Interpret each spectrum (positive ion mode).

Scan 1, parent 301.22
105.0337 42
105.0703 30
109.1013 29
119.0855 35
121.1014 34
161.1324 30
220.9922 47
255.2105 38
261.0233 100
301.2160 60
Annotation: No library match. No confident formula. Fragments with one fitting formula: 109.1013 C8H13+. Observed at 3.5 min.

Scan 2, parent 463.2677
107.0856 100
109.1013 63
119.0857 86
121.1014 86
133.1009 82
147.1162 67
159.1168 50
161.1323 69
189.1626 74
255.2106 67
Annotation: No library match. No confident formula. Fragments with one fitting formula: 161.1323 C12H17+, 159.1168 C12H15+, 147.1162 C11H15+, 133.1009 C10H13+, 119.0857 C9H11+, 109.1013 C8H13+, 107.0856 C8H11+. Observed at 3.5 min.

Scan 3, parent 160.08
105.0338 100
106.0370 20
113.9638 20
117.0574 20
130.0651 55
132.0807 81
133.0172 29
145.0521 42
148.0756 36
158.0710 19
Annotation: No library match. No confident formula. Observed at 3.5 min.

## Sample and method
Listed for the study as a whole: Homo sapiens, Felis catus
MS platform: qExactive
Study design: Swab samples from skin, mouth, stool, fermented foods and household surfaces were collected from people who ferment foods at home, to study the chemical ecology of home food fermentation. Samples were analysed by untargeted LC-MS/MS within 48 hours of collection.
Method: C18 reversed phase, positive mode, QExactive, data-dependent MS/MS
Extract: 70% methanol swab extract
Dataset: Fermentation Festival Samples GNPS
Keywords: Fermentation
Accession: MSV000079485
